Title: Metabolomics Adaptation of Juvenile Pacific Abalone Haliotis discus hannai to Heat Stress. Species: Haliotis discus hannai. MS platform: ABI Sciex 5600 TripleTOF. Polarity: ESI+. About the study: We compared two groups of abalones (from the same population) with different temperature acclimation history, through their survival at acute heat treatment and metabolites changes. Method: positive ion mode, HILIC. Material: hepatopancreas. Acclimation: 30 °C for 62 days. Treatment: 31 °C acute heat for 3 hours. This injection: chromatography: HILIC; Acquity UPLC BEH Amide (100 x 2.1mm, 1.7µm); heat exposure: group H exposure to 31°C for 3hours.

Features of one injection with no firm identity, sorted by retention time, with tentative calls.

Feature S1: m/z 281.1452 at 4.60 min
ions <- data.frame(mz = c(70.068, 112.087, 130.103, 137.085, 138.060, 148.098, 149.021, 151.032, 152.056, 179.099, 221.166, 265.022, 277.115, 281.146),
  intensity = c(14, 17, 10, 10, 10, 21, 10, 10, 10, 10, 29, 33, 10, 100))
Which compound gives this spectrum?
By mass alone: 148.098 C6H14NO3+. Formula: undetermined. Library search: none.

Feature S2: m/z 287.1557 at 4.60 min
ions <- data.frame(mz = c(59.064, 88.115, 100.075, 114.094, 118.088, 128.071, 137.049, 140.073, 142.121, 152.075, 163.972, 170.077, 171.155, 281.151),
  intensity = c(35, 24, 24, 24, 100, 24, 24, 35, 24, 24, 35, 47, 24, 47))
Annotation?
By mass alone: 140.073 C7H10NO2+, 118.088 C5H12NO2+, 114.094 C6H12NO+. Formula: undetermined. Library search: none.

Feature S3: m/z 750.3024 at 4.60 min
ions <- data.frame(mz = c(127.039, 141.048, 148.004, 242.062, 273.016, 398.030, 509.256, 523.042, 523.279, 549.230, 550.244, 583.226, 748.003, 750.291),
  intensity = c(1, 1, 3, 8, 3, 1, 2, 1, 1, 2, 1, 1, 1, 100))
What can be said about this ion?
Formula candidates: C33H53NO16P+ (score 0.23, explains 85%). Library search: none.

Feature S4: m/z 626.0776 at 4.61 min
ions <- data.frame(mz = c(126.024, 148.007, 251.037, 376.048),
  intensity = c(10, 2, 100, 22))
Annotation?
Formula candidates: C32H21NO11P+ (score 0.21, explains 100%). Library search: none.

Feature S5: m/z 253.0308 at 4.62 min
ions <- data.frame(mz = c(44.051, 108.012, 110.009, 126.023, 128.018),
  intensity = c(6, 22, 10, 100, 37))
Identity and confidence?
By mass alone: 44.051 C2H6N+. Formula candidates: C7H13N2O4S2+ (score 0.31, explains 100%). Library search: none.

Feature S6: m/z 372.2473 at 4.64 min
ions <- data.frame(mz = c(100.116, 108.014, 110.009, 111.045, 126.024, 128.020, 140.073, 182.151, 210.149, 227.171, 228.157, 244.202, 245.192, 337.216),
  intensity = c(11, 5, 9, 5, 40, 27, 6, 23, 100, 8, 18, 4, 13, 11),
  annotation = c(NA, NA, "CH4NO5+", "C6H7O2+", NA, NA, "C7H10NO2+", NA, "C12H20NO2+", NA, NA, NA, "C17H25O+", "C18H29N2O4+"))
Best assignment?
C18H34N3O5+; most likely C18H33N3O5 as [M+H]+. No structure assigned. Likely class: Fatty Acyls. This scan alone may not settle the call.

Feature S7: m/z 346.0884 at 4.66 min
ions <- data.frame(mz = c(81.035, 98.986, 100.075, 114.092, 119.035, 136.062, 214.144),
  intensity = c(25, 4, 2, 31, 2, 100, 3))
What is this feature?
By mass alone: 81.035 C5H5O+. Formula candidates: C15H17NNaO7+ (score 0.42, explains 84%). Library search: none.

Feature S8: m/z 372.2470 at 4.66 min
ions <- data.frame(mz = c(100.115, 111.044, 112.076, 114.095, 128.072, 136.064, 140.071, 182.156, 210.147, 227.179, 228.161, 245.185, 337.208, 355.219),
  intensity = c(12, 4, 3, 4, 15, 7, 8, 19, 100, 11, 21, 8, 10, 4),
  annotation = c(NA, "C6H7O2+", NA, NA, "C6H10NO2+", NA, "C7H10NO2+", "C11H20NO+", "C7H20N3O4+", NA, "C12H22NO3+", NA, NA, NA))
Which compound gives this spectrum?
C18H34N3O5+; most likely C18H33N3O5 as [M+H]+. No structure assigned. Likely class: Fatty Acyls.

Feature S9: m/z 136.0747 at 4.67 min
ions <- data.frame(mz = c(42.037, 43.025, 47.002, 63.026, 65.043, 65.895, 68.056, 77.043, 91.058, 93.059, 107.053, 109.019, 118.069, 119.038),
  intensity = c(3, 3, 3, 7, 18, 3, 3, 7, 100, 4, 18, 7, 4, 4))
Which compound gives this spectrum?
Composition C8H10NO+; not identified further. May be an in-source fragment. Much of the strong signal is not assigned to this ion.

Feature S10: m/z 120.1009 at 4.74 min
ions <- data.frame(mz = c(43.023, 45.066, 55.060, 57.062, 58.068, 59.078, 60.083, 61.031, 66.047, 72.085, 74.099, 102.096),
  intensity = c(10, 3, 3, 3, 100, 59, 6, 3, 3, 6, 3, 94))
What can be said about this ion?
Tentative composition C5H14NO2+. This spectrum alone may not be enough to confirm it. Much of the strong signal is not assigned to this ion.

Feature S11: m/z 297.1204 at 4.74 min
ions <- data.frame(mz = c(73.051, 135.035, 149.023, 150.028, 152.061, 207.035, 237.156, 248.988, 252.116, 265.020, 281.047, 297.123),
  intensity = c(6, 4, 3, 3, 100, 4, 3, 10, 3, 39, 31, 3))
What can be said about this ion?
C12H22KN2O4+; most likely C12H22N2O4 as [M+K]+. No structure assigned. Likely class: Fatty Acyls. This ion alone may not settle the call.

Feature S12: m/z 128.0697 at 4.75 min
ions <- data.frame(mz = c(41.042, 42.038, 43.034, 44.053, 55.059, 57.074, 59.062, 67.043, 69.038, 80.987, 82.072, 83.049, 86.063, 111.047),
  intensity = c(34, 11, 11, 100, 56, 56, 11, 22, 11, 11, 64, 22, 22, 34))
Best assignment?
Tentative composition C6H10NO2+. This scan alone may not settle the call. Much of the strong signal is not assigned to this ion.

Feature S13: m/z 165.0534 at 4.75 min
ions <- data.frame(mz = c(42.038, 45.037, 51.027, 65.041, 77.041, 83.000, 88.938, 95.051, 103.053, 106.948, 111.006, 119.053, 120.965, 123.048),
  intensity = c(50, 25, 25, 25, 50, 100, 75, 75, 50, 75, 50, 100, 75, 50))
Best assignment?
Tentative composition C9H9O3+. Much of the strong signal is not assigned to this ion.

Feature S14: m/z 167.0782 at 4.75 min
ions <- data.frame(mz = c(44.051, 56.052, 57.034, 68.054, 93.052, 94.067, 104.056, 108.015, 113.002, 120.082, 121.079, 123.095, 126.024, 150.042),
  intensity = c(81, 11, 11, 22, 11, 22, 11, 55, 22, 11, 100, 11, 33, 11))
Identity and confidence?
Composition C6H12N2NaO2+; not identified further. This ion alone may not settle the call. Much of the strong signal is not assigned to this ion.

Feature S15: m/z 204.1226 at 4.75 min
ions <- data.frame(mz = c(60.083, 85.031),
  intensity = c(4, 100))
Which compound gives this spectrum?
Tentative composition C9H18NO4+. This spectrum alone may not be enough to confirm it. Much of the strong signal is not assigned to this ion.

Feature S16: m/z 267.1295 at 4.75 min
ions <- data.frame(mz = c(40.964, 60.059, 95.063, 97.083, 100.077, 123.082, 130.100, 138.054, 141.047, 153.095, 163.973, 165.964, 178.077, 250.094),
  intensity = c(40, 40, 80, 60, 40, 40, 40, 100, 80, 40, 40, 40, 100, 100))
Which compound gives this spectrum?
Composition C11H20N2NaO4+; not identified further. This ion alone may not settle the call. Much of the strong signal is not assigned to this ion.

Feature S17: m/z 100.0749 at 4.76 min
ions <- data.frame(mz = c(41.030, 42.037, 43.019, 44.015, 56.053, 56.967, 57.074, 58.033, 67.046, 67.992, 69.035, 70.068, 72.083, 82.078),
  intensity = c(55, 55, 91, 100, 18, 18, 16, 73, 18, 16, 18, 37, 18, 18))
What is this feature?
Formula: undetermined. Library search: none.

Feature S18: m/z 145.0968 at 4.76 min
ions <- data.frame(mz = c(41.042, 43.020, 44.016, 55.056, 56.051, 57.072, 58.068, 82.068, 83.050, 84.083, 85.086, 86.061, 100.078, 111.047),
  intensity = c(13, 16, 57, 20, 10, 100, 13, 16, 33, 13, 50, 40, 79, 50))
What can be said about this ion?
Composition C6H13N2O2+; not identified further. Much of the strong signal is not assigned to this ion.

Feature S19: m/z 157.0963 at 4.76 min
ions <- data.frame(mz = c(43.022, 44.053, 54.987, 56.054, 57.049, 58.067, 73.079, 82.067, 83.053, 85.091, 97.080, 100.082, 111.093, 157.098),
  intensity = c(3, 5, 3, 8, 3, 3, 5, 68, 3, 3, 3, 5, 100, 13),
  annotation = c(NA, NA, NA, NA, NA, NA, NA, "C5H8N+", NA, NA, NA, NA, "C6H11N2+", "C7H13N2O2+ (precursor)"))
What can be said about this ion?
Tentative composition C7H13N2O2+. This spectrum alone may not be enough to confirm it.
Candidates for C7H12N2O2 [M+H]+, with the chance of each: 0.09 2-ethyl-1,4,5,6-tetrahydropyrimidine-6-carboxylic acid, CCC1=NCCC(C(=O)O)N1; 0.03 3,8-diazabicyclo[3.2.1]octane-2-carboxylic acid, O=C(O)C1NCC2CCC1N2; 0.88 something else

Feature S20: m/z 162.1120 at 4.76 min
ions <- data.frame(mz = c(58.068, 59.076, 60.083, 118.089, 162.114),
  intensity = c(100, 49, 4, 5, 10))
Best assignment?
Tentative composition C7H16NO3+. This spectrum alone may not be enough to confirm it. Much of the strong signal is not assigned to this ion.

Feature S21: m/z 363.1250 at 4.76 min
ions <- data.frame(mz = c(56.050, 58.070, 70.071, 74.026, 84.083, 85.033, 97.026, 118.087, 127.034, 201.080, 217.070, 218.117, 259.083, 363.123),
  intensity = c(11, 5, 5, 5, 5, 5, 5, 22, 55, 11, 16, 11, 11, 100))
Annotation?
Precursor loses C6H10O4 to 217.070. By mass alone: 118.087 C5H12NO2+, 84.083 C5H10N+, 56.050 C3H6N+. Formula: undetermined. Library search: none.

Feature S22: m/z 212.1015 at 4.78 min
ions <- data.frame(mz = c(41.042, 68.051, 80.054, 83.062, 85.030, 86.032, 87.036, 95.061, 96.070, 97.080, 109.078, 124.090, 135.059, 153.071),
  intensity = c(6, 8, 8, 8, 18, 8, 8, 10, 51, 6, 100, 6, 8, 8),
  annotation = c(NA, "C4H6N+", NA, "C4H7N2+ (piece *c1cncn1C)", "C4H5O2+", NA, NA, "C5H7N2+ (piece *Cc1cncn1C)", NA, NA, "C6H9N2+", NA, NA, NA))
Which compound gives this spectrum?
[M+H]+ of C9H13N3O3, probably N-Acetyl-3-methylhistidine, CC(=O)NC(Cc1cncn1C)C(=O)O. Likely class: Carboxylic acids and derivatives.
Candidates for C9H13N3O3 [M+H]+, with the chance of each: 0.75 N-Acetyl-3-methylhistidine, CC(=O)NC(Cc1cncn1C)C(=O)O; 0.03 N-Acetyl-1-methyl-histidine, CC(=O)NC(Cc1cn(C)cn1)C(=O)O; 0.22 something else

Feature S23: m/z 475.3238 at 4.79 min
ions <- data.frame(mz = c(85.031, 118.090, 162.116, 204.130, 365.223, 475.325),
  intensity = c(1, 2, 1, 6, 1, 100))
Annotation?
Tentative composition C24H44N4NaO4+. This ion alone may not settle the call.

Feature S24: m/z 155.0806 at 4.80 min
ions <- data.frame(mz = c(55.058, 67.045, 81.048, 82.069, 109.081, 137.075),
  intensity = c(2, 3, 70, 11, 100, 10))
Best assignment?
Composition C7H11N2O2+; not identified further. This ion alone may not settle the call. Much of the strong signal is not assigned to this ion.

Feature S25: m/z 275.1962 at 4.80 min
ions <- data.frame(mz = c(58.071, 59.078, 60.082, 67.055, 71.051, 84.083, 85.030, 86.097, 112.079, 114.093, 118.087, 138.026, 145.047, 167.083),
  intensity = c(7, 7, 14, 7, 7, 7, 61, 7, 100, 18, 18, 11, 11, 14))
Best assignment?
By mass alone: 118.087 C5H12NO2+, 86.097 C5H12N+, 85.030 C4H5O2+, 84.083 C5H10N+, 71.051 C4H7O+, 67.055 C5H7+, 60.082 C3H10N+. Often a marker: 85.030 (the acylcarnitine marker); isomers are possible. Formula: undetermined. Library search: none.

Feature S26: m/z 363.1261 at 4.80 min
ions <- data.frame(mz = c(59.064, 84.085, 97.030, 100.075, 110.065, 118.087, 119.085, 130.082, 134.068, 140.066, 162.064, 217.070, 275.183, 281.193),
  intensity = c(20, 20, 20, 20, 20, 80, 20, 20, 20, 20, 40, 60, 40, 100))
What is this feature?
Precursor loses C6H10O4 to 217.070. By mass alone: 118.087 C5H12NO2+. Formula: undetermined. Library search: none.

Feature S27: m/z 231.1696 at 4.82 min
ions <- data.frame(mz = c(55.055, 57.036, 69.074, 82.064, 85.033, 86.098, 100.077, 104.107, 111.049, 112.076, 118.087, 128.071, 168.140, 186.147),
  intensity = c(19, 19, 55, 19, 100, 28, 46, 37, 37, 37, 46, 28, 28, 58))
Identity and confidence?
By mass alone: 118.087 C5H12NO2+, 104.107 C5H14NO+, 55.055 C4H7+. Often a marker: 104.107 (choline); isomers are possible. Formula: undetermined. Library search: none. The spectrum may be mixed.

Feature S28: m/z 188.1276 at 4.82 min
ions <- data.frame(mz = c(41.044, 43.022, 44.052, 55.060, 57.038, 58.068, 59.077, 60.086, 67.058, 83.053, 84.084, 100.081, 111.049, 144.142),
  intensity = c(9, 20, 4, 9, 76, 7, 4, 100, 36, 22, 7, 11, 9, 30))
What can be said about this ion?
Tentative composition C9H18NO3+. This spectrum alone may not be enough to confirm it. Much of the strong signal is not assigned to this ion.

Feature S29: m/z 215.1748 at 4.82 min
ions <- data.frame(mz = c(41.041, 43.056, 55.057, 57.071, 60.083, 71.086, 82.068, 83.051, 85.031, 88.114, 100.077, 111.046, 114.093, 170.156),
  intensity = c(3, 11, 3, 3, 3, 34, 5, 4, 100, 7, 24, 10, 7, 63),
  annotation = c(NA, NA, NA, NA, NA, "C5H11+", NA, "C5H7O+", NA, "C5H14N+", "C5H10NO+", "C6H7O2+", "C6H12NO+", "C10H20NO+"))
Which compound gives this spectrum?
Composition C11H23N2O2+; not identified further. Likely class: Fatty Acyls.
